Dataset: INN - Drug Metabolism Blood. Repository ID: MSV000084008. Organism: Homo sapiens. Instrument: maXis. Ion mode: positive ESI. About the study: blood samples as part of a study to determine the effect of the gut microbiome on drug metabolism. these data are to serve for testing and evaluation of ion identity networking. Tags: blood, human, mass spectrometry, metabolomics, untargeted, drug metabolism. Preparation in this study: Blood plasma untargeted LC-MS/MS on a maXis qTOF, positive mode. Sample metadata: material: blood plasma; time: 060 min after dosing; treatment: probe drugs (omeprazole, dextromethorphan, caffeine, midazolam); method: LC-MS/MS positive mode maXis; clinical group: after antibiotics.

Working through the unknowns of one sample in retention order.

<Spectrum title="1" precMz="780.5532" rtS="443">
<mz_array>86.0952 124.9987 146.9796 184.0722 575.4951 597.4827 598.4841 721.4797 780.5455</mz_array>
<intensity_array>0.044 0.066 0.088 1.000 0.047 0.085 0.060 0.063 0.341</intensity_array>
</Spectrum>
Ion formula probably C42H80NNaO8P+. Likely class: Glycerophospholipids. Confidence 0.62.
Annotated peaks: 86.0952 = C5H12N+ | 721.4797 = C39H71NaO8P+ (loss of C3H9N) | 780.5455 = C42H80NNaO8P+ (precursor)

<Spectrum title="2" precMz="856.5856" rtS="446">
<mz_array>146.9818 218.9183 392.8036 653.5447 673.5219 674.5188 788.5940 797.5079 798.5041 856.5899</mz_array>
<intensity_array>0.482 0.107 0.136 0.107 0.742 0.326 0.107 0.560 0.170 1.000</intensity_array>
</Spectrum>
Ion formula probably C48H84NNaO8P+. Confidence 0.63.
Annotated peaks: 146.9818 = C2H5NaO4P+ | 797.5079 = C45H75NaO8P+ (loss of C3H9N) | 798.5041 = C44H74NNaO8P+ (loss of C4H10) | 856.5899 = C48H84NNaO8P+ (precursor)

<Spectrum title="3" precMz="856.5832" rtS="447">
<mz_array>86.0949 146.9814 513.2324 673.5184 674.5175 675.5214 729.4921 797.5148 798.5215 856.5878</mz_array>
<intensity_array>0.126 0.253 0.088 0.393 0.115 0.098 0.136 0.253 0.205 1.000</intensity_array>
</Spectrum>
Ion formula probably C48H84NNaO8P+. Confidence 0.58.
Annotated peaks: 86.0949 = C5H12N+ | 146.9814 = C2H5NaO4P+ | 797.5148 = C45H75NaO8P+ (loss of C3H9N) | 856.5878 = C48H84NNaO8P+ (precursor)

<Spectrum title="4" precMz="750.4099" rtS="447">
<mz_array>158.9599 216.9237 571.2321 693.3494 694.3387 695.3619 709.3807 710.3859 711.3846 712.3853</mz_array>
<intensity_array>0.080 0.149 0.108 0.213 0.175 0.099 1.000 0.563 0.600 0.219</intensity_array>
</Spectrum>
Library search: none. Candidate ion formulas, none certain: C39H60NO13+ (score 0.15, explains 85%).

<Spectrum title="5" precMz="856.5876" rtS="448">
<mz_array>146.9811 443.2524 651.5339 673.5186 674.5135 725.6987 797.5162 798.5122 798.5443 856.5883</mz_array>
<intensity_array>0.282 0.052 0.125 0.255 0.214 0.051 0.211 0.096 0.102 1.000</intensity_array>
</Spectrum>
Likely the lipid PC 40:6 (C48H84NO8P, [M+Na]+). Another ion of the same compound would help confirm this. Confidence 0.86.
Annotated peaks: 146.9811 = C2H5NaO4P+ | 797.5162 = C45H75NaO8P+ (loss of C3H9N) | 798.5122 = C44H74NNaO8P+ (loss of C4H10) | 856.5883 = C48H84NNaO8P+ (precursor)

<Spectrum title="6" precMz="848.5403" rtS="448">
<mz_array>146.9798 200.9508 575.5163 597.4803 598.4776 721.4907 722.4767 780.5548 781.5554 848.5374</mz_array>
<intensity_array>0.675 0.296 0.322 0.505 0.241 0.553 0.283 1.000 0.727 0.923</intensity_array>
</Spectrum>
Ion formula probably C45H80NNaO10P+. Another ion of the same compound would help confirm this. Confidence 0.63.

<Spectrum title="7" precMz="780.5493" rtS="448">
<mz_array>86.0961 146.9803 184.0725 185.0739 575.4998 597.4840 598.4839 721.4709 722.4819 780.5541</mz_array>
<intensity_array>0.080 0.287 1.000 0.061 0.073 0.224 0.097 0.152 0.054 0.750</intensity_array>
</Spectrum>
Ion formula probably C42H80NNaO8P+. Likely class: Glycerophospholipids. Confidence 0.62.
Annotated peaks: 86.0961 = C5H12N+ | 721.4709 = C39H71NaO8P+ (loss of C3H9N) | 780.5541 = C42H80NNaO8P+ (precursor)

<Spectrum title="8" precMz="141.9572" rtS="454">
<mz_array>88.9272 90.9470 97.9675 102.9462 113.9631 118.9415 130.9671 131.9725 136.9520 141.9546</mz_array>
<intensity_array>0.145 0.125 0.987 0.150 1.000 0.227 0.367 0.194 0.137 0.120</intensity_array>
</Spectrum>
Reads as inorganic or metal-containing ion. Confidence 0.80.

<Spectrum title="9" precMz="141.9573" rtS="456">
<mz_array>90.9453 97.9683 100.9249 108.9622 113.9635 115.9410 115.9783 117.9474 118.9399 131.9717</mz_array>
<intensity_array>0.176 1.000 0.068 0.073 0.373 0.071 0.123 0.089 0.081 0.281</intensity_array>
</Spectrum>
Reads as inorganic or metal-containing ion. Confidence 0.80.
